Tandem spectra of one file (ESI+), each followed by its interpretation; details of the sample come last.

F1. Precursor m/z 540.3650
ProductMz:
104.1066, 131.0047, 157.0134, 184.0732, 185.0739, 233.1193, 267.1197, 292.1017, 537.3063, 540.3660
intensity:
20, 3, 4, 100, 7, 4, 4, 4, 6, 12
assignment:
C5H14NO+, -, -, C5H15NO4P+, -, -, -, -, -, C26H55NO8P+ (precursor)
Assignment: Ion formula C26H55NO8P+; adduct and structure open. A better scan would help confirm this. Confidence 0.96. Retention time: 336 s.

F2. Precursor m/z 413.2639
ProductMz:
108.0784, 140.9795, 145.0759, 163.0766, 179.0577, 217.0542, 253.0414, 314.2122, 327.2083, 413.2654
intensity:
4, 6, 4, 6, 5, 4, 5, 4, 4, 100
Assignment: Ion formula probably C24H38NaO4+. A better scan would help confirm this. Retention time: 337 s.

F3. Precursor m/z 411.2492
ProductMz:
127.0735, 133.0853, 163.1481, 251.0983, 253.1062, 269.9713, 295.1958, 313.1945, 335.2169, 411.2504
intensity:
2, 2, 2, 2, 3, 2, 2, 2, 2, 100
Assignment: Ion formula probably C24H36NaO4+. A better scan would help confirm this. Retention time: 380 s.

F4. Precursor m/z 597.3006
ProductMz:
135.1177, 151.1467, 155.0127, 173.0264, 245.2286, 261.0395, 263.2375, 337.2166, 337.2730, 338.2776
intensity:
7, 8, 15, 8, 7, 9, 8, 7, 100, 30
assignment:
-, -, -, -, -, C13H9O6+, C18H31O+, -, C21H37O3+, -
Assignment: A weak lead: LPI 18:2, C27H49O12P, [M+H]+. A better scan would help confirm this. Confidence 0.59. Retention time: 392 s.

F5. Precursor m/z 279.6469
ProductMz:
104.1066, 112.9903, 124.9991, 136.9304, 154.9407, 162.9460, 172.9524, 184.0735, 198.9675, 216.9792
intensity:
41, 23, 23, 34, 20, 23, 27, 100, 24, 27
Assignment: No confident match or formula. Retention time: 414 s.

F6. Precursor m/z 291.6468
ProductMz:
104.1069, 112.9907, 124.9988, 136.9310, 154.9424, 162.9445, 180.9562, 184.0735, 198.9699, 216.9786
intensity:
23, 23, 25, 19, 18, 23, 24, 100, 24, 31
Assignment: Not annotated. Retention time: 418 s.

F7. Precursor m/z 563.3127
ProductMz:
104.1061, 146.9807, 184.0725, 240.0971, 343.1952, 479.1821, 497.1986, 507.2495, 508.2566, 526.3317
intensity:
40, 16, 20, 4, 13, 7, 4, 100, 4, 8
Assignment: Neutral losses: C4H8 to 507.2495. By mass alone: 104.1061 C5H14NO+. Often a marker: 104.1061 (choline); isomers are possible. Retention time: 419 s.

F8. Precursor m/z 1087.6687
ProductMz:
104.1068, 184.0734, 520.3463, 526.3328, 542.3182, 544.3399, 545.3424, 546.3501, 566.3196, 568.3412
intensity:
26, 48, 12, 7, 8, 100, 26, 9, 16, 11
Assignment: Ion formula C56H101N2O14P2+; adduct and structure open. Much of the strong signal is not assigned to this ion. Retention time: 419 s.

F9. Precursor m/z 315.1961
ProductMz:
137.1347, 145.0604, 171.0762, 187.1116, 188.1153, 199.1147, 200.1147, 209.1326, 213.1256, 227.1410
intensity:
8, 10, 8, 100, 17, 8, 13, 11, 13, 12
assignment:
-, -, -, C13H15O+, -, -, -, C16H17+, -, -
Assignment: Tentatively CC(C)c1ccc2c(c1)C(=O)CC1C(C)(C(=O)O)CCCC21C or a related isomer (C20H26O3, [M+H]+). A better scan would help confirm this. Confidence 0.58. Retention time: 431 s.
Ranked candidates for C20H26O3 [M+H]+: CC(C)c1ccc2c(c1)C(=O)CC1C(C)(C(=O)O)CCCC21C (20%) | not listed (80%)

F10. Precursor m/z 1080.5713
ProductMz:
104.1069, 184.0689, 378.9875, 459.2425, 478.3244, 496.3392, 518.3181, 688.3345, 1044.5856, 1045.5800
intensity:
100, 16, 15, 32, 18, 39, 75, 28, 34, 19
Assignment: By mass alone: 104.1069 C5H14NO+. Often a marker: 104.1069 (choline); isomers are possible. Retention time: 442 s.

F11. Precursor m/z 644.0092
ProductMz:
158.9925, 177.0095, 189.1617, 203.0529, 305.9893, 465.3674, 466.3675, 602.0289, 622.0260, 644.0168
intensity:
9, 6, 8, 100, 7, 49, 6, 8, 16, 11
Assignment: No confident match or formula. Retention time: 454 s.

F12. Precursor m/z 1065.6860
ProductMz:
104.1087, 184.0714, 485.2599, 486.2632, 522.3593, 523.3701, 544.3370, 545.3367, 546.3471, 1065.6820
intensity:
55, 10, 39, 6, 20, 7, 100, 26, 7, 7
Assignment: Ion formula C52H104N2NaO14P2+; adduct and structure open. Much of the strong signal is not assigned to this ion. Retention time: 464 s.

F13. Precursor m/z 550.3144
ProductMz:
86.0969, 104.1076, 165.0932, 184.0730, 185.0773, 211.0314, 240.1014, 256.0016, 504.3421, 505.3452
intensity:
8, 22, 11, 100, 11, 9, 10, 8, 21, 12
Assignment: By mass alone: 104.1076 C5H14NO+, 86.0969 C5H12N+. Often a marker: 104.1076 (choline); isomers are possible. Retention time: 465 s.

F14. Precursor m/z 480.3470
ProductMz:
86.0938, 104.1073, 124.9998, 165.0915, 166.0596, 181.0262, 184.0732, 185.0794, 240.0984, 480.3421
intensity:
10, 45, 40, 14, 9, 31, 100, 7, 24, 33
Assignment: By mass alone: 165.0915 C10H13O2+, 104.1073 C5H14NO+. Often a marker: 104.1073 (choline); isomers are possible. Retention time: 469 s.

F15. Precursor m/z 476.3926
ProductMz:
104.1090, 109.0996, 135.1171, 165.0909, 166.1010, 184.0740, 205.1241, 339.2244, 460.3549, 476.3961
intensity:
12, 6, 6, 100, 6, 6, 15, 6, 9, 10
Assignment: By mass alone: 135.1171 C10H15+. Candidate ion formulas, none certain: C26H54NO6+ (31% of fragment height). Retention time: 473 s.

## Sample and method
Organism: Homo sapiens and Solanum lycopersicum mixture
Acquired on: maXis
Extract: 70/30 methanol/water, SPE Oasis HLB
Material: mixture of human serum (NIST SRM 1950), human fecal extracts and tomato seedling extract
Serum percent: 75
Study: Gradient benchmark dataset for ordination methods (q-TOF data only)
